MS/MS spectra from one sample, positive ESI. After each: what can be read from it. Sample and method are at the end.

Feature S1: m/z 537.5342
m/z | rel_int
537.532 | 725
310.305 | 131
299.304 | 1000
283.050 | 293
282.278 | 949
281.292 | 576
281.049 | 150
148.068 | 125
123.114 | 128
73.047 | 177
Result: [M+H]+ of C34H68N2O2; a weak lead is N-[2-(hexadecanoylamino)ethyl]hexadecanamide, CCCCCCCCCCCCCCCC(=O)NCCNC(=O)CCCCCCCCCCCCCCC or something close to it. Class: Fatty Acyls.
Possible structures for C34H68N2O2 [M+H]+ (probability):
  0.63 N-[2-(hexadecanoylamino)ethyl]hexadecanamide, CCCCCCCCCCCCCCCC(=O)NCCNC(=O)CCCCCCCCCCCCCCC
  0.37 something else
Fragment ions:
  537.532 C34H69N2O2+ precursor
  299.304 C18H39N2O+
  282.278 C18H36NO+

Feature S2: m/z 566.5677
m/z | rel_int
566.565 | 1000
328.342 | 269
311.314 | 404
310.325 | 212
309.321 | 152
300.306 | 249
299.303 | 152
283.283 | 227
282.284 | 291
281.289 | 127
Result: Composition C36H73N2O2+; not identified further. What was isolated is the M+1 isotope of that ion.

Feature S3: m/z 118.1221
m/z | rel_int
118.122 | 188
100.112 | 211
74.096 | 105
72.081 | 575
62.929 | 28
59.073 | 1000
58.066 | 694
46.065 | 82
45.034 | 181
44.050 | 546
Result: [M+H]+ of C6H15NO, probably N,N-Diethylethanolamine, CCN(CC)CCO.
Possible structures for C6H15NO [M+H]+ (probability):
  0.80 N,N-Diethylethanolamine, CCN(CC)CCO
  0.20 something else
Fragment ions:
  118.122 C6H16NO+ precursor
  100.112 C6H14N+
  74.096 C4H12N+
  72.081 C4H10N+
  58.066 C3H8N+
  46.065 C2H8N+
  45.034 C2H5O+
  44.050 C2H6N+

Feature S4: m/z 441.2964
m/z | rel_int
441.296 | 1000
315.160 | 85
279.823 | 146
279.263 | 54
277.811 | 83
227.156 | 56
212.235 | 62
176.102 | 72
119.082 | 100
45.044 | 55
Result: No confident formula. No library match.

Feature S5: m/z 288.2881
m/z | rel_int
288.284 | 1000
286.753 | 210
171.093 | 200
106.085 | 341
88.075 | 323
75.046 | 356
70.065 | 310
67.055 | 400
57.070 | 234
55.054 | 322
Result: Formula candidates: C17H38NO2+ (72% of fragment height). Assuming C17H38NO2+: main product ions: 106.085 C4H12NO2+, 88.075 C4H10NO+, 75.046 C3H7O2+, 70.065 C4H8N+, 67.055 C5H7+, 57.070 C4H9+, 55.054 C4H7+. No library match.

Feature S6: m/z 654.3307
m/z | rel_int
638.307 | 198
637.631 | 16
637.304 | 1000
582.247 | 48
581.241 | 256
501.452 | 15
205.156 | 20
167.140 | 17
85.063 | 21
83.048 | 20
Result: Best ion formula, uncertain: C33H54NO8P2+. This spectrum alone may not be enough to confirm it.
Possible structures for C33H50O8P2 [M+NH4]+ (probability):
  0.25 CC(C)(C)c1ccc(OP2(=O)OCC3(CO2)COP(=O)(Oc2ccc(C(C)(C)C)cc2C(C)(C)C)OC3)c(C(C)(C)C)c1
  0.75 something else
Fragment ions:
  637.304 C33H51O8P2+
  581.241 C29H43O8P2+

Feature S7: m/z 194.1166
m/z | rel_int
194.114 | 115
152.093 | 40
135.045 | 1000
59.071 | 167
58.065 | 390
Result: [M]+ of C11H16NO2; best candidate, uncertain: (4-carboxyphenyl)methyl-trimethylazanium, C[N+](C)(C)Cc1ccc(C(=O)O)cc1.
Possible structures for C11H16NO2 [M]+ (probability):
  0.57 (4-carboxyphenyl)methyl-trimethylazanium, C[N+](C)(C)Cc1ccc(C(=O)O)cc1
  0.06 (3-carboxyphenyl)methyl-trimethylazanium, C[N+](C)(C)Cc1cccc(C(=O)O)c1
  0.37 something else
Fragment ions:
  135.045 C8H7O2+
  58.065 C3H8N+

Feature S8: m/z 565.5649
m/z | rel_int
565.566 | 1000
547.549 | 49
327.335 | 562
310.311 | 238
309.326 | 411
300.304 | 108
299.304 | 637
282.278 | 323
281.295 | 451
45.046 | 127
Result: [M+H]+ of C36H72N2O2; probably N-[2-(hexadecanoylamino)ethyl]octadecanamide, CCCCCCCCCCCCCCCCCC(=O)NCCNC(=O)CCCCCCCCCCCCCCC or a near isomer.
Possible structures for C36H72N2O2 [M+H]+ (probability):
  0.70 N-[2-(hexadecanoylamino)ethyl]octadecanamide, CCCCCCCCCCCCCCCCCC(=O)NCCNC(=O)CCCCCCCCCCCCCCC
  0.30 something else
Fragment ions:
  565.566 C36H73N2O2+ precursor
  327.335 C20H43N2O+
  310.311 C20H40NO+
  309.326 C20H41N2+
  299.304 C18H39N2O+
  282.278 C18H36NO+
  281.295 C18H37N2+

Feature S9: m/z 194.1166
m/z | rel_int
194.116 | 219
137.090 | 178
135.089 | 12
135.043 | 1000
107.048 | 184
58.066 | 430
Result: [M]+ of C11H16NO2; best candidate, uncertain: (4-carboxyphenyl)methyl-trimethylazanium, C[N+](C)(C)Cc1ccc(C(=O)O)cc1.
Possible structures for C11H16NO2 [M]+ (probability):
  0.57 (4-carboxyphenyl)methyl-trimethylazanium, C[N+](C)(C)Cc1ccc(C(=O)O)cc1
  0.06 (3-carboxyphenyl)methyl-trimethylazanium, C[N+](C)(C)Cc1cccc(C(=O)O)c1
  0.37 something else
Fragment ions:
  194.116 C11H16NO2+ precursor
  135.043 C8H7O2+
  107.048 C7H7O+
  58.066 C3H8N+

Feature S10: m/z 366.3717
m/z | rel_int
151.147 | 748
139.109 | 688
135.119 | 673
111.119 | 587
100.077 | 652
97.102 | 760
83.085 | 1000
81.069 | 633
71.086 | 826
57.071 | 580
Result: Tentatively the lipid FA 24:1 amide (C24H47NO, [M+H]+).
Fragment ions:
  151.147 C11H19+
  100.077 C5H10NO+
  97.102 C7H13+
  83.085 C6H11+
  81.069 C6H9+
  71.086 C5H11+
  57.071 C4H9+

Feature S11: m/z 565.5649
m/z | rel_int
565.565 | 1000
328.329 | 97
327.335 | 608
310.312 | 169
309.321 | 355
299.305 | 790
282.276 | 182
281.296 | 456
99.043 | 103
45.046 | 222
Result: C36H73N2O2+; most likely C36H72N2O2 as [M+H]+. No structure assigned.
Possible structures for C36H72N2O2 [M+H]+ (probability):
  0.38 N-[2-(hexadecanoylamino)ethyl]octadecanamide, CCCCCCCCCCCCCCCCCC(=O)NCCNC(=O)CCCCCCCCCCCCCCC
  0.09 N-[4-(hexadecanoylamino)butyl]hexadecanamide, CCCCCCCCCCCCCCCC(=O)NCCCCNC(=O)CCCCCCCCCCCCCCC
  0.53 something else
Fragment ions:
  565.565 C36H73N2O2+ precursor
  327.335 C20H43N2O+
  310.312 C20H40NO+
  299.305 C18H39N2O+
  282.276 C18H36NO+
  281.296 C18H37N2+
  99.043 C5H7O2+

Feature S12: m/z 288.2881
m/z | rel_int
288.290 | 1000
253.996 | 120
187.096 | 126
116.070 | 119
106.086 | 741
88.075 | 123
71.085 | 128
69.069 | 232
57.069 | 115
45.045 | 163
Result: Best ion formula, uncertain: C17H38NO2+.
Possible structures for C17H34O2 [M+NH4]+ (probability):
  0.30 Methyl hexadecanoate, CCCCCCCCCCCCCCCC(=O)OC
  0.04 FA 17:0, CCCCCCCCCCCCCCCCC(=O)O
  0.66 something else
Fragment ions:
  288.290 C17H38NO2+ precursor
  106.086 C4H12NO2+
  88.075 C4H10NO+
  71.085 C5H11+
  69.069 C5H9+
  57.069 C4H9+

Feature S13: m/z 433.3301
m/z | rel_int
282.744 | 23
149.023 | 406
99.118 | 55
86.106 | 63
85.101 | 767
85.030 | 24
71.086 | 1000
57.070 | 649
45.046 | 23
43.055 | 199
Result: C27H45O4+; most likely C27H44O4 as [M+H]+. No structure assigned.
Possible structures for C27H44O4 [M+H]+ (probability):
  0.14 CC(C)CCCCCCCOC(=O)c1ccccc1C(=O)OCCCCCCC(C)C
  0.09 2-O-decyl 1-O-nonyl benzene-1,2-dicarboxylate, CCCCCCCCCCOC(=O)c1ccccc1C(=O)OCCCCCCCCC
  0.77 something else
Fragment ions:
  149.023 C8H5O3+
  99.118 C7H15+
  85.101 C6H13+
  71.086 C5H11+
  57.070 C4H9+
  43.055 C3H7+

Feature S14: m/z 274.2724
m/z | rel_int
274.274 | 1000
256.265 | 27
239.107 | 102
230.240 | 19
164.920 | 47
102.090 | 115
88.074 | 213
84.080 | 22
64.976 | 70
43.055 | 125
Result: Composition C16H36NO2+; not identified further.
Possible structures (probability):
  0.30 Palmitic acid, CCCCCCCCCCCCCCCC(=O)O as [M+NH4]+
  0.22 Lauryldiethanolamine, CCCCCCCCCCCCN(CCO)CCO as [M+H]+
  0.48 something else
Fragment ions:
  274.274 C16H36NO2+ precursor
  256.265 C16H34NO+
  102.090 C5H12NO+
  88.074 C4H10NO+
  84.080 C5H10N+
  43.055 C3H7+

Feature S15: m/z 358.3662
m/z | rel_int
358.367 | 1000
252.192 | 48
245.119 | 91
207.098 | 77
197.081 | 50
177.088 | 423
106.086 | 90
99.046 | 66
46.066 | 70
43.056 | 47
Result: Fragments with one fitting formula: 106.086 C4H12NO2+, 46.066 C2H8N+. No confident formula. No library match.

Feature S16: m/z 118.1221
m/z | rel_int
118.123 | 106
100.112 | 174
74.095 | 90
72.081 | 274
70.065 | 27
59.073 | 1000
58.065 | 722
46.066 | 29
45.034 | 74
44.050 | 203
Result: [M+H]+ of C6H15NO, probably N,N-Diethylethanolamine, CCN(CC)CCO.
Possible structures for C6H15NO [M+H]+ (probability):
  0.80 N,N-Diethylethanolamine, CCN(CC)CCO
  0.20 something else
Fragment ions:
  118.123 C6H16NO+ precursor
  100.112 C6H14N+
  74.095 C4H12N+
  72.081 C4H10N+
  58.065 C3H8N+
  45.034 C2H5O+
  44.050 C2H6N+

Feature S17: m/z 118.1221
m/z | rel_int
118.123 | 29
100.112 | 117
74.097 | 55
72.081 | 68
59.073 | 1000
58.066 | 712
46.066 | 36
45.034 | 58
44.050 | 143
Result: [M+H]+ of C6H15NO, probably N,N-Diethylethanolamine, CCN(CC)CCO.
Possible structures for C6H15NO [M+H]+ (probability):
  0.80 N,N-Diethylethanolamine, CCN(CC)CCO
  0.20 something else
Fragment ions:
  118.123 C6H16NO+ precursor
  100.112 C6H14N+
  74.097 C4H12N+
  72.081 C4H10N+
  58.066 C3H8N+
  45.034 C2H5O+
  44.050 C2H6N+

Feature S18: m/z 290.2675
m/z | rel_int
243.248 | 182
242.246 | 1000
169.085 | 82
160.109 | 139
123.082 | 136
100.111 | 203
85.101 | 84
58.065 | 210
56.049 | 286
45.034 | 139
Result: Best ion formula, uncertain: C16H36NO3+.
Fragment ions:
  242.246 C15H32NO+
  100.111 C6H14N+
  85.101 C6H13+
  58.065 C3H8N+
  56.049 C3H6N+
  45.034 C2H5O+

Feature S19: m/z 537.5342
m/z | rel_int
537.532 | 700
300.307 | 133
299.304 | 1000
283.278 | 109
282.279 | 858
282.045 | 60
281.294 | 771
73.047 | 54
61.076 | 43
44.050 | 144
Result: [M+H]+ of C34H68N2O2; a weak lead is N-[2-(hexadecanoylamino)ethyl]hexadecanamide, CCCCCCCCCCCCCCCC(=O)NCCNC(=O)CCCCCCCCCCCCCCC or something close to it.
Possible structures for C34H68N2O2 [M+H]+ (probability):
  0.65 N-[2-(hexadecanoylamino)ethyl]hexadecanamide, CCCCCCCCCCCCCCCC(=O)NCCNC(=O)CCCCCCCCCCCCCCC
  0.35 something else
Fragment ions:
  537.532 C34H69N2O2+ precursor
  299.304 C18H39N2O+
  282.279 C18H36NO+
  281.294 C18H37N2+
  61.076 C2H9N2+
  44.050 C2H6N+

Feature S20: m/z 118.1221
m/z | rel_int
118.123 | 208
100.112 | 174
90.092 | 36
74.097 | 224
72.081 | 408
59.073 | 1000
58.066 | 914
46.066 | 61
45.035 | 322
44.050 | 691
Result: [M+H]+ of C6H15NO, probably N,N-Diethylethanolamine, CCN(CC)CCO.
Possible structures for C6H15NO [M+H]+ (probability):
  0.80 N,N-Diethylethanolamine, CCN(CC)CCO
  0.20 something else
Fragment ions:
  118.123 C6H16NO+ precursor
  100.112 C6H14N+
  74.097 C4H12N+
  72.081 C4H10N+
  58.066 C3H8N+
  46.066 C2H8N+
  45.035 C2H5O+
  44.050 C2H6N+

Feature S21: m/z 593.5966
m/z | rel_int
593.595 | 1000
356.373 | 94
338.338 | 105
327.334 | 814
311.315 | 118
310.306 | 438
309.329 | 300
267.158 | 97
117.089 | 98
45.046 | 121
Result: Best ion formula, uncertain: C38H77N2O2+.
Possible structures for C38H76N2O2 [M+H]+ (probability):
  0.43 CCCCCCCCCCCCCCCCCC(=O)NCCNC(=O)CCCCCCCCCCCCCCCCC
  0.04 CC(C)CCCCCCCCCCCCCCC(=O)NCCNC(=O)CCCCCCCCCCCCCCC(C)C
  0.53 something else
Fragment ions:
  593.595 C38H77N2O2+ precursor
  338.338 C22H44NO+
  327.334 C20H43N2O+
  309.329 C20H41N2+

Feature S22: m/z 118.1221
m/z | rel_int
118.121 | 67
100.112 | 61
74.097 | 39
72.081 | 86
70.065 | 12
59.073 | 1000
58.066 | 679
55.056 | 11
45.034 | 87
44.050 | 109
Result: [M+H]+ of C6H15NO, probably N,N-Diethylethanolamine, CCN(CC)CCO.
Possible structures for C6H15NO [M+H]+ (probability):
  0.80 N,N-Diethylethanolamine, CCN(CC)CCO
  0.20 something else
Fragment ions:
  118.121 C6H16NO+ precursor
  100.112 C6H14N+
  72.081 C4H10N+
  58.066 C3H8N+
  45.034 C2H5O+
  44.050 C2H6N+

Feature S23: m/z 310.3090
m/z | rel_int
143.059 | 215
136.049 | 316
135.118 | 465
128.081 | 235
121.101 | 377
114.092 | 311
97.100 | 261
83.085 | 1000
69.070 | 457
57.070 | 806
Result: Tentatively the lipid FA 20:1 amide (C20H39NO, [M+H]+).
Fragment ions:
  135.118 C10H15+
  121.101 C9H13+
  114.092 C6H12NO+
  97.100 C7H13+
  83.085 C6H11+
  69.070 C5H9+
  57.070 C4H9+

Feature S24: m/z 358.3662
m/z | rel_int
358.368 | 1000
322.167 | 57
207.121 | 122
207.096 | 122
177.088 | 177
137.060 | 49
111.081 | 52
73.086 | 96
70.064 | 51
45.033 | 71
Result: Fragments with one fitting formula: 70.064 C4H8N+, 45.033 C2H5O+. No confident formula. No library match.

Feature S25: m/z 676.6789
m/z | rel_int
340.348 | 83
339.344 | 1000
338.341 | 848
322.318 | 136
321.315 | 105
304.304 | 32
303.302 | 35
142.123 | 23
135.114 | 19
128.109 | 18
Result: Composition C44H87N2O2+; not identified further. What was isolated is the M+1 isotope of that ion.

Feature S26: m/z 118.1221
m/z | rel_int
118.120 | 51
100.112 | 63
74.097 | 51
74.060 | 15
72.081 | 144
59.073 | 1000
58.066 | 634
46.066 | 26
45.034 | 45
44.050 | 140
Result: [M+H]+ of C6H15NO, probably N,N-Diethylethanolamine, CCN(CC)CCO. Class: Organonitrogen compounds.
Possible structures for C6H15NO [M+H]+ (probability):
  0.80 N,N-Diethylethanolamine, CCN(CC)CCO
  0.20 something else
Fragment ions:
  100.112 C6H14N+
  74.097 C4H12N+
  72.081 C4H10N+
  58.066 C3H8N+
  45.034 C2H5O+
  44.050 C2H6N+

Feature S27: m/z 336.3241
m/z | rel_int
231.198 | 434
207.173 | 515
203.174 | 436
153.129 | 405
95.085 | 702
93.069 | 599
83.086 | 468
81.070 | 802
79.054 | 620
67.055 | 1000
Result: Best ion formula, uncertain: C22H42NO+. This scan alone may not settle the call.
Fragment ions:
  207.173 C14H23O+
  153.129 C10H17O+
  95.085 C7H11+
  93.069 C7H9+
  83.086 C6H11+
  81.070 C6H9+
  79.054 C6H7+
  67.055 C5H7+

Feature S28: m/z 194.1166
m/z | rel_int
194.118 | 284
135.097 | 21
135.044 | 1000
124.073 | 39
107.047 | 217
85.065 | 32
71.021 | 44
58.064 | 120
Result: [M]+ of C11H16NO2; best candidate, uncertain: (4-carboxyphenyl)methyl-trimethylazanium, C[N+](C)(C)Cc1ccc(C(=O)O)cc1.
Possible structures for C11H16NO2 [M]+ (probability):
  0.57 (4-carboxyphenyl)methyl-trimethylazanium, C[N+](C)(C)Cc1ccc(C(=O)O)cc1
  0.06 (3-carboxyphenyl)methyl-trimethylazanium, C[N+](C)(C)Cc1cccc(C(=O)O)c1
  0.37 something else
Fragment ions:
  194.118 C11H16NO2+ precursor
  135.044 C8H7O2+
  58.064 C3H8N+

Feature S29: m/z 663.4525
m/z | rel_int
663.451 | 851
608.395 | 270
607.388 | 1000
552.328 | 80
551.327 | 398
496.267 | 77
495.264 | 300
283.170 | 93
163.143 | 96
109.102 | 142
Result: [M+H]+ of C42H63O4P, probably Tris(2,4-di-tert-butylphenyl)phosphate, CC(C)(C)c1ccc(OP(=O)(Oc2ccc(C(C)(C)C)cc2C(C)(C)C)Oc2ccc(C(C)(C)C)cc2C(C)(C)C)c(C(C)(C)C)c1.
Possible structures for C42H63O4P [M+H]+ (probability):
  0.83 Tris(2,4-di-tert-butylphenyl)phosphate, CC(C)(C)c1ccc(OP(=O)(Oc2ccc(C(C)(C)C)cc2C(C)(C)C)Oc2ccc(C(C)(C)C)cc2C(C)(C)C)c(C(C)(C)C)c1
  0.17 something else
Fragment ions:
  663.451 C42H64O4P+ precursor
  607.388 C38H56O4P+
  551.327 C34H48O4P+
  495.264 C30H40O4P+
  109.102 C8H13+

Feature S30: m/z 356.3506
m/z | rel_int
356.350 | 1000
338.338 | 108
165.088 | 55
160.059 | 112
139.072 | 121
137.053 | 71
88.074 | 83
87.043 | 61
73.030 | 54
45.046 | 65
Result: Best ion formula, uncertain: C22H46NO2+.

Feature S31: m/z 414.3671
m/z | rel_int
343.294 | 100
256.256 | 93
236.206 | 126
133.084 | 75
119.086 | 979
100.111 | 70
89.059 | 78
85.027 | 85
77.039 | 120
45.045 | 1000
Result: Fragments with one fitting formula: 119.086 C9H11+, 100.111 C6H14N+, 89.059 C4H9O2+. Formula candidates: C23H48N3O3+ (66% of fragment height). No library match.

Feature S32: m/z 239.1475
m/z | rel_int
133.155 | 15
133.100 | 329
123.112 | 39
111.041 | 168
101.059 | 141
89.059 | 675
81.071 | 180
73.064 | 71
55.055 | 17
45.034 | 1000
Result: [M+H]+ of C10H22O6, probably pentaethylene glycol, OCCOCCOCCOCCOCCO. Class: Organooxygen compounds.
Possible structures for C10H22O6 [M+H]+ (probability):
  0.77 pentaethylene glycol, OCCOCCOCCOCCOCCO
  0.23 something else
Fragment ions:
  101.059 C5H9O2+
  89.059 C4H9O2+ (*CCOCCO)
  81.071 C6H9+
  73.064 C4H9O+
  45.034 C2H5O+

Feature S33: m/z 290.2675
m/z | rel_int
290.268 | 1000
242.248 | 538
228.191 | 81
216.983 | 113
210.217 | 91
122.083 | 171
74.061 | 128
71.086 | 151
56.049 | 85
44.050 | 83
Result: [M+H]+ of C16H35NO3; a weak lead is N,N-bis(2-hydroxyethyl)dodecan-1-amine oxide, CCCCCCCCCCCC[N+]([O-])(CCO)CCO or something close to it.
Possible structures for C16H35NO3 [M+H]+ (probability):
  0.63 N,N-bis(2-hydroxyethyl)dodecan-1-amine oxide, CCCCCCCCCCCC[N+]([O-])(CCO)CCO
  0.37 something else
Fragment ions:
  290.268 C16H36NO3+ precursor
  242.248 C15H32NO+
  122.083 C4H12NO3+
  74.061 C3H8NO+
  71.086 C5H11+
  56.049 C3H6N+
  44.050 C2H6N+

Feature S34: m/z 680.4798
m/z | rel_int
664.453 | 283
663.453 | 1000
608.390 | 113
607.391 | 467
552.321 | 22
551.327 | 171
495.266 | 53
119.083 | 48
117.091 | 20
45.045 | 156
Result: [M+NH4]+ of C42H63O4P; best candidate, uncertain: Tris(2,4-di-tert-butylphenyl)phosphate, CC(C)(C)c1ccc(OP(=O)(Oc2ccc(C(C)(C)C)cc2C(C)(C)C)Oc2ccc(C(C)(C)C)cc2C(C)(C)C)c(C(C)(C)C)c1.
Possible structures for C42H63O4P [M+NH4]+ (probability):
  0.65 Tris(2,4-di-tert-butylphenyl)phosphate, CC(C)(C)c1ccc(OP(=O)(Oc2ccc(C(C)(C)C)cc2C(C)(C)C)Oc2ccc(C(C)(C)C)cc2C(C)(C)C)c(C(C)(C)C)c1
  0.35 something else
Fragment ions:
  663.453 C42H64O4P+
  608.390 C37H55NO4P+
  607.391 C38H56O4P+
  551.327 C34H48O4P+
  495.266 C30H40O4P+

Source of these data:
Organism or sample type: Homo sapiens
Instrument: 6545 Q-TOF LC/MS
Study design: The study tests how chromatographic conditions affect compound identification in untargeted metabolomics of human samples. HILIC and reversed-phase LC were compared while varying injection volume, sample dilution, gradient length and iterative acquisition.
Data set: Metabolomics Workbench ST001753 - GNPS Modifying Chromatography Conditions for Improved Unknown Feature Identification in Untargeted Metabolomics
Tags: GNPS
Accession: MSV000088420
